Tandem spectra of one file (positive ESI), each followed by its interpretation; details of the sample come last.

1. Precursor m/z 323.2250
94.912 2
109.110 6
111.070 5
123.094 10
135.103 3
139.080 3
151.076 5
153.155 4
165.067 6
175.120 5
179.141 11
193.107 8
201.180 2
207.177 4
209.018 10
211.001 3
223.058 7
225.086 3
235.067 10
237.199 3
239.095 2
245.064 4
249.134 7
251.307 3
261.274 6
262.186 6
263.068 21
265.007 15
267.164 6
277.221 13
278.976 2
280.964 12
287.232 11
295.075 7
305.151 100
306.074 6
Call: Precursor loses CH2O2 to 277.221. Retention 642 s.

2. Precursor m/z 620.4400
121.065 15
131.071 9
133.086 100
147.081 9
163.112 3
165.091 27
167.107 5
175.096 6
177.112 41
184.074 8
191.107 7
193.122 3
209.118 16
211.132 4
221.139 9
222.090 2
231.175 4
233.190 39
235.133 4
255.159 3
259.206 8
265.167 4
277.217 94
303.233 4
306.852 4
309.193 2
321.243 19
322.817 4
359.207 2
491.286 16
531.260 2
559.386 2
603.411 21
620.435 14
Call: Fragments with one fitting formula: 165.091 C10H13O2+, 133.086 C6H13O3+, 131.071 C6H11O3+, 121.065 C8H9O+. Commonly read as 133.086 (polyethylene glycol unit), though other structures fit. Retention 351 s.

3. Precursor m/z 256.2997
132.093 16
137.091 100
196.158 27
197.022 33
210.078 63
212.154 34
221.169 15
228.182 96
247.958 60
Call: Ion formula probably C17H38N+. Much of the strong signal is not assigned to this ion. Retention 416 s.

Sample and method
Organism or sample type: Homo sapiens
Acquired on: LTQ Velos ETD
Material: blood plasma
Clinical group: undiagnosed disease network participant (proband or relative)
Method: LC-MS/MS lipidomics, positive mode
Dataset: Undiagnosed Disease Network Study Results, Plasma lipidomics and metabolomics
